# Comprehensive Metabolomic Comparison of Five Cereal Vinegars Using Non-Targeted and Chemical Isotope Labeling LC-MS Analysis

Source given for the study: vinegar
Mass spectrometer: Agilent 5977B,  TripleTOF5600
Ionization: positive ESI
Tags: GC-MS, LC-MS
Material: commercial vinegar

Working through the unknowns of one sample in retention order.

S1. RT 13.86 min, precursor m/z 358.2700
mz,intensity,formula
86.0976,100,C5H12N+
132.1017,6,C6H14NO2+
199.1790,79,C11H23N2O+ loss of C7H13NO3
227.1760,33,C12H23N2O2+ loss of C6H13NO2
245.1877,23,C12H25N2O3+ loss of C6H11NO
Result: C18H36N3O4+; most likely C18H35N3O4 as [M+H]+. No structure assigned. Confidence 0.98.
Possible structures for C18H35N3O4 [M+H]+ (probability): Leu-leu-leu, CC(C)CC(N)C(=O)NC(CC(C)C)C(=O)NC(CC(C)C)C(=O)O: 0.15; Ile-Ile-Ile, CCC(C)C(N)C(=O)NC(C(=O)NC(C(=O)O)C(C)CC)C(C)CC: 0.04; something else: 0.81

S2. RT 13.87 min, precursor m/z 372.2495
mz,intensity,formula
72.0808,24,C4H10N+
73.0485,17,
86.0970,100,C5H12N+
114.0903,17,C6H12NO+
231.1688,42,C11H23N2O3+ loss of C7H11NO2
250.9656,15,
251.9627,17,
255.1672,17,
268.0044,31,
356.0721,21,
Result: Best ion formula, uncertain: C18H34N3O5+. Confidence 0.59.

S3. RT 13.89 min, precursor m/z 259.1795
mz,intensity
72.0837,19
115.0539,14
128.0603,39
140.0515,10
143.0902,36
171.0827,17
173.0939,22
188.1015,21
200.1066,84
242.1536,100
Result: Neutral losses: NH3 to 242.1536, C3H9N to 200.1066. By mass alone: 115.0539 C9H7+.

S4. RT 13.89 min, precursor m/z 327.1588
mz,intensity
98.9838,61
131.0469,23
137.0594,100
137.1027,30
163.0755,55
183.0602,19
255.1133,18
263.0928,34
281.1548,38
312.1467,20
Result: Ion formula C20H23O4+; adduct and structure open.

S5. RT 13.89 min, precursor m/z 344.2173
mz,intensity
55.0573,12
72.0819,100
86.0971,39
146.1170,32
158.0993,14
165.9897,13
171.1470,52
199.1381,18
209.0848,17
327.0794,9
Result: By mass alone: 86.0971 C5H12N+, 72.0819 C4H10N+. Commonly read as 86.0971 (leucine or isoleucine immonium), though other structures fit.

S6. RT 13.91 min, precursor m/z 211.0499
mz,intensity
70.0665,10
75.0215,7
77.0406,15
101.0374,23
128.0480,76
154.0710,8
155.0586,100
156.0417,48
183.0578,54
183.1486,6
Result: Ion formula C12H7N2O2+; adduct and structure open. This ion alone may not settle the call. Much of the strong signal is not assigned to this ion.

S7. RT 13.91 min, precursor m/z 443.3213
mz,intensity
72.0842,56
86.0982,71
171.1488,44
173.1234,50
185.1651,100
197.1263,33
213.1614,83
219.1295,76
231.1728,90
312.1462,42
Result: Best ion formula, uncertain: C22H43N4O5+.

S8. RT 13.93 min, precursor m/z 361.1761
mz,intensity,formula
70.0658,23,C4H8N+
99.0448,16,C5H7O2+
103.0547,11,C8H7+
116.0690,47,
120.0807,100,C8H10N+
172.0754,16,C11H10NO+ loss of C8H15NO4
179.0309,11,
200.1089,28,
202.0882,9,
228.0891,10,
Result: C19H25N2O5+; most likely C19H24N2O5 as [M+H]+. No structure assigned. Class: Carboxylic acids and derivatives. Confidence 0.88.

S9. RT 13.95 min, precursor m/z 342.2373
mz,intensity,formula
69.0723,7,
70.0679,17,
86.0974,100,C5H12N+
116.0719,46,C5H10NO2+
133.1053,7,
197.0764,5,
199.1811,69,C11H23N2O+ loss of C6H9NO3
208.0869,5,
227.1724,37,
324.2273,9,C17H30N3O3+ loss of H2O
Result: Tentatively Ile-Ile-Pro, CCC(C)C(N)C(=O)NC(C(=O)N1CCCC1C(=O)O)C(C)CC or a related isomer (C17H31N3O4, [M+H]+). Class: Carboxylic acids and derivatives. Confidence 0.52.
Possible structures for C17H31N3O4 [M+H]+ (probability): Ile-Ile-Pro, CCC(C)C(N)C(=O)NC(C(=O)N1CCCC1C(=O)O)C(C)CC: 0.13; Ile-Leu-Pro, CCC(C)C(N)C(=O)NC(CC(C)C)C(=O)N1CCCC1C(=O)O: 0.08; Leu-Ile-Pro, CCC(C)C(NC(=O)C(N)CC(C)C)C(=O)N1CCCC1C(=O)O: 0.05; Leu-Leu-Pro, CC(C)CC(N)C(=O)NC(CC(C)C)C(=O)N1CCCC1C(=O)O: 0.05; something else: 0.69

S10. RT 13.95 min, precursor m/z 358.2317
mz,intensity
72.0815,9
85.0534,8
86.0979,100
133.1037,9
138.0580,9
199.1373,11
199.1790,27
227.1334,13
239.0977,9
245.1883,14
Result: By mass alone: 72.0815 C4H10N+.

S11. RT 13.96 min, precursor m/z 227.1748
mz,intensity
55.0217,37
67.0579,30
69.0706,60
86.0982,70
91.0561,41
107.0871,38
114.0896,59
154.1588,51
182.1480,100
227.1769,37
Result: Best ion formula, uncertain: C12H23N2O2+. Much of the strong signal is not assigned to this ion.

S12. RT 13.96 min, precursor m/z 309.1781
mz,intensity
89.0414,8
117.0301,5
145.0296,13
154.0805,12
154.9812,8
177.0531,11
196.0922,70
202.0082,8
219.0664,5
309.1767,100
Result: Ion formula C14H26N2NaO4+; adduct and structure open. This ion alone may not settle the call.

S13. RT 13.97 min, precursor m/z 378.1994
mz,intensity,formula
70.0666,9,
103.0580,4,
120.0815,10,C8H10N+
144.1031,16,C7H14NO2+
154.0842,6,
207.1165,9,C16H15+ loss of C3H13N3O5
219.1103,5,
265.1163,18,C13H17N2O4+ loss of C6H11NO
332.1860,5,
378.2016,100,C19H28N3O5+ (precursor)
Result: Best ion formula, uncertain: C19H28N3O5+. The call may need more than this one scan. Confidence 0.62.
Possible structures for C19H27N3O5 [M+H]+ (probability): Tyr-Pro-Val, CC(C)C(NC(=O)C1CCCN1C(=O)C(N)Cc1ccc(O)cc1)C(=O)O: 0.40; something else: 0.60

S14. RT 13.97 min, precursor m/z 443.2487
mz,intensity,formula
86.0969,24,C5H12N+
128.1040,27,
132.1010,26,C6H14NO2+
173.1293,55,C8H17N2O2+
219.1326,100,C9H19N2O4+
225.1220,43,C11H17N2O3+
312.1525,31,
327.1254,23,
330.2232,38,
443.2530,71,C20H35N4O7+ (precursor)
Result: Best ion formula, uncertain: C20H35N4O7+. Confidence 0.54.

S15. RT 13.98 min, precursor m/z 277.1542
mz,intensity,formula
86.0974,34,C5H12N+ loss of C10H9NO3
91.0551,78,C7H7+ loss of C8H14N2O3
107.0505,18,C7H7O+ loss of C8H14N2O2
119.0485,56,C8H7O+ loss of C7H14N2O2
136.0755,100,C8H10NO+ loss of C7H11NO2
204.1430,12,
213.1095,16,
249.1575,17,
259.1509,15,
277.1580,12,C15H21N2O3+ (precursor)
Result: C15H21N2O3+; most likely C15H20N2O3 as [M+H]+. No structure assigned. Class: Carboxylic acids and derivatives. Confidence 0.77.
Possible structures (probability): Cyclo(Tyr-Leu), CC(C)CC1NC(=O)C(Cc2ccc(O)cc2)NC1=O as [M+H]+: 0.09; H-Tyr-Ile-OH, CCC(C)C(NC(=O)C(N)Cc1ccc(O)cc1)C(=O)O as [M+H-H2O]+: 0.04; CCC(C)C1NC(=O)C(Cc2ccc(O)cc2)NC1=O as [M+H]+: 0.04; something else: 0.83

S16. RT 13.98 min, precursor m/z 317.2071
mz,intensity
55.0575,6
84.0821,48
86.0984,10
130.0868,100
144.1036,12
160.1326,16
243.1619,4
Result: Ranked ion formulas (unconfirmed): C15H29N2O5+ (score 0.16, explains 49%). By mass alone: 84.0821 C5H10N+. Commonly read as 84.0821 (lysine or pipecolate immonium), though other structures fit.

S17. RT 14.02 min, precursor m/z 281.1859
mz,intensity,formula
70.0679,27,
97.0650,7,C6H9O+ loss of C9H16N2O2
100.0771,6,
147.0424,5,
156.1383,100,C9H18NO+ loss of C6H7NO2
166.1238,10,C10H16NO+ loss of C5H9NO2
281.1864,56,C15H25N2O3+ (precursor)
Result: C15H25N2O3+; most likely C15H24N2O3 as [M+H]+. No structure assigned. Class: Carboxylic acids and derivatives. Confidence 0.74.

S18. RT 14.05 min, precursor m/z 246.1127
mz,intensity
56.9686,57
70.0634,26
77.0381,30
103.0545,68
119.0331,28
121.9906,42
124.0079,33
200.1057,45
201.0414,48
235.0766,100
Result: Best ion formula, uncertain: C14H16NO3+. Much of the strong signal is not assigned to this ion.

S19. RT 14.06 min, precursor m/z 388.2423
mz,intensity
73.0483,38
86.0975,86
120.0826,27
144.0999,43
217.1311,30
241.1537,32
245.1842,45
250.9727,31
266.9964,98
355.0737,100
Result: By mass alone: 86.0975 C5H12N+. Commonly read as 86.0975 (leucine or isoleucine immonium), though other structures fit.

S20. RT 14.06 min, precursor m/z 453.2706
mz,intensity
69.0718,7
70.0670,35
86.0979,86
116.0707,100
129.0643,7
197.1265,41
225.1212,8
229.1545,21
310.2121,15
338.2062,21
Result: Ion formula C22H37N4O6+; adduct and structure open. This scan alone may not settle the call.

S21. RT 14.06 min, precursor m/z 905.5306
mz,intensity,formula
116.0714,13,C5H10NO2+
229.1526,7,
310.1960,7,
338.2058,15,
453.2664,100,
905.5188,48,
Result: C44H73N8O12+; most likely C22H36N4O6 as [2M+H]+. No structure assigned. This ion alone may not settle the call. Confidence 0.77.

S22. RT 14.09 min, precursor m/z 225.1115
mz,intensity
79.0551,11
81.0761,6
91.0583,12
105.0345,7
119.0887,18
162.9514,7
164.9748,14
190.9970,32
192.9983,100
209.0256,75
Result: Best ion formula, uncertain: C12H17O4+. The call may need more than this one scan. Much of the strong signal is not assigned to this ion.

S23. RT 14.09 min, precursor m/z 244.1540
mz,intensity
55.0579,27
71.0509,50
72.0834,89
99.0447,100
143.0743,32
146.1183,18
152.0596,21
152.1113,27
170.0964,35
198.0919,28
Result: By mass alone: 146.1183 C7H16NO2+.

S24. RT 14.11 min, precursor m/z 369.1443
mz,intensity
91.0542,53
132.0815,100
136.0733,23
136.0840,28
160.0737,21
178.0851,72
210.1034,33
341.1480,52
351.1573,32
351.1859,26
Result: Ranked ion formulas (unconfirmed): C20H21N2O5+ (score 0.42, explains 71%). By mass alone: 132.0815 C9H10N+, 91.0542 C7H7+. Commonly read as 91.0542 (benzyl or tropylium), though other structures fit.

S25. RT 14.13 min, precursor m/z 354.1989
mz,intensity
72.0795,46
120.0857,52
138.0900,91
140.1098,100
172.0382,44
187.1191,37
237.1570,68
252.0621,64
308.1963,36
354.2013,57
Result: Neutral losses: CH2O2 to 308.1963.

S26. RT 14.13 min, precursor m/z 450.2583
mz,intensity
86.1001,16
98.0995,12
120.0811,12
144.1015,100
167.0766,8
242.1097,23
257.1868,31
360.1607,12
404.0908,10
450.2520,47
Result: By mass alone: 120.0811 C8H10N+.

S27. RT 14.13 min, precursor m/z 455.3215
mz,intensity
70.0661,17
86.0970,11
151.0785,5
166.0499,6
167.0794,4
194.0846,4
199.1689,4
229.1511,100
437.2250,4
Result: Ion formula C23H43N4O5+; adduct and structure open. This scan alone may not settle the call. Much of the strong signal is not assigned to this ion.

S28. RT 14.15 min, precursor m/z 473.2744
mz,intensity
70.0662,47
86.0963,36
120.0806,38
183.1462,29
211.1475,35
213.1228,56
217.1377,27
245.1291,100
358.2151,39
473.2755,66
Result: By mass alone: 120.0806 C8H10N+, 86.0963 C5H12N+, 70.0662 C4H8N+. Commonly read as 120.0806 (phenylalanine immonium), 86.0963 (leucine or isoleucine immonium), 70.0662 (proline immonium), though other structures fit.

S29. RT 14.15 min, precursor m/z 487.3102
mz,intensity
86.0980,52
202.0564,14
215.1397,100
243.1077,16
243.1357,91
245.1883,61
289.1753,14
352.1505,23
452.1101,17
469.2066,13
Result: Not annotated.

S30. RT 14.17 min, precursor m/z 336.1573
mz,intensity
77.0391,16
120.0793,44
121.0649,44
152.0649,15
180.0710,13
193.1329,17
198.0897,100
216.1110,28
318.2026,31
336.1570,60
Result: By mass alone: 77.0391 C6H5+.

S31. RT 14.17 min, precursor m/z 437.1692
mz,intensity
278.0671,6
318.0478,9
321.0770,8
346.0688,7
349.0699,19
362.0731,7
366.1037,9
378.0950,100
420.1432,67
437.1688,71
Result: Neutral losses: NH3 to 420.1432, C3H9N to 378.0950.

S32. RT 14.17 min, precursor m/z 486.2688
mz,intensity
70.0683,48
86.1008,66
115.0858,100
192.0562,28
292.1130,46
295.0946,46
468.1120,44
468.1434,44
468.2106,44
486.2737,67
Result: By mass alone: 115.0858 C5H11N2O+.

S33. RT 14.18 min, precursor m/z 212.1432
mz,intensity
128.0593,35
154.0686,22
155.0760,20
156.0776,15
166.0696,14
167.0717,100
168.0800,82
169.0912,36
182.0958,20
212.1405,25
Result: Ion formula C15H18N+; adduct and structure open. This ion alone may not settle the call.

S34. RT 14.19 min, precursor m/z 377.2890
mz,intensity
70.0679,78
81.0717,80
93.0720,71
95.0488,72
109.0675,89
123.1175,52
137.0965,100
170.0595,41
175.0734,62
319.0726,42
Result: By mass alone: 123.1175 C9H15+.
